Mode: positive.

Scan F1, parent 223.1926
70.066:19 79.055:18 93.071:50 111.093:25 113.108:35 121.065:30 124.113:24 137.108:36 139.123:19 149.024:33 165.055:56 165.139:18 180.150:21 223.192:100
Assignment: Low-mass fragments fit 124.113 C8H14N+, 113.108 C6H13N2+, 111.093 C6H11N2+, 70.066 C4H8N+. Often a marker: 70.066 (proline immonium); isomers are possible. No formula scored well. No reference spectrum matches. tR 0.1 min.

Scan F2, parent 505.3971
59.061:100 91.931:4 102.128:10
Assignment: Low-mass fragments fit 102.128 C6H16N+, 59.061 C2H7N2+. Ranked ion formulas (unconfirmed): C30H53N2O4+, score 0.08. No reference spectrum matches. tR 0.1 min.

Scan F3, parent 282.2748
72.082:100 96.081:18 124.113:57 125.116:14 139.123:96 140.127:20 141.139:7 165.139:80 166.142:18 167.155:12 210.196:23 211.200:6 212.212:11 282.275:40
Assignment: Low-mass fragments fit 72.082 C4H10N+. No formula scored well. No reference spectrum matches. tR 0.4 min.

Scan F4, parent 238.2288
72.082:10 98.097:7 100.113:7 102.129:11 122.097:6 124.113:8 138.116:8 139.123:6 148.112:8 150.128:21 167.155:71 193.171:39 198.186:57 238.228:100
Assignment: Neutral losses: C2H7N to 193.171. Low-mass fragments fit 124.113 C8H14N+, 122.097 C8H12N+, 102.129 C6H16N+, 100.113 C6H14N+, 98.097 C6H12N+, 72.082 C4H10N+. No formula scored well. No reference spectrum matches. tR 0.2 min.

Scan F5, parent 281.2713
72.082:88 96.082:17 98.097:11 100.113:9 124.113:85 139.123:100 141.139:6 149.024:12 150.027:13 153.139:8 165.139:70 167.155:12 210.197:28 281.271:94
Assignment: Low-mass fragments fit 141.139 C8H17N2+, 124.113 C8H14N+, 100.113 C6H14N+, 98.097 C6H12N+, 96.082 C6H10N+, 72.082 C4H10N+. Ranked ion formulas (unconfirmed): C16H33N4+, score 0.18. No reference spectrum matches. tR 0.0 min.

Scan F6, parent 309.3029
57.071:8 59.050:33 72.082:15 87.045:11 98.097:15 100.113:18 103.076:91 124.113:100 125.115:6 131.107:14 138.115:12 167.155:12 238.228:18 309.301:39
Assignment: Low-mass fragments fit 124.113 C8H14N+, 100.113 C6H14N+, 98.097 C6H12N+, 87.045 C4H7O2+, 72.082 C4H10N+, 59.050 C3H7O+, 57.071 C4H9+. No formula scored well. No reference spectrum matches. tR 0.1 min.

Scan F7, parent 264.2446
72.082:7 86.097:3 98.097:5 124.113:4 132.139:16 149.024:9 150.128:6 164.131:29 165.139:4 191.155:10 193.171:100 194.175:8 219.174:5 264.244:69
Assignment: Low-mass fragments fit 72.082 C4H10N+. Ranked ion formulas (unconfirmed): C16H30N3+, score 0.19. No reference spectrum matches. tR 0.0 min.

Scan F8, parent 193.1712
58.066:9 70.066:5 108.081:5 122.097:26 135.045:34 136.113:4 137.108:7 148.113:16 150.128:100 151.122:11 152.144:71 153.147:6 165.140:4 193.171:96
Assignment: Ion formula probably C12H21N2+. tR 0.1 min.
Fragment ions: 58.066 C3H8N+; 70.066 C4H8N+; 108.081 C7H10N+ loss of C5H11N; 122.097 C8H12N+ loss of C4H9N; 136.113 C9H14N+ loss of C3H7N; 137.108 C8H13N2+ loss of C4H8; 148.113 C10H14N+ loss of C2H7N; 150.128 C10H16N+ loss of C2H5N; 152.144 C10H18N+ loss of C2H3N; 165.140 C10H17N2+ loss of C2H4; 193.171 C12H21N2+ (precursor)

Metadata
Organism or sample type: Homo sapiens
Instrument: Q-Exactive
Preparation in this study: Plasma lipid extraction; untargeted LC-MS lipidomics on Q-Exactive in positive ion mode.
Material: plasma
Clinical group: normal control
Method: positive mode LC-MS, Q-Exactive
Data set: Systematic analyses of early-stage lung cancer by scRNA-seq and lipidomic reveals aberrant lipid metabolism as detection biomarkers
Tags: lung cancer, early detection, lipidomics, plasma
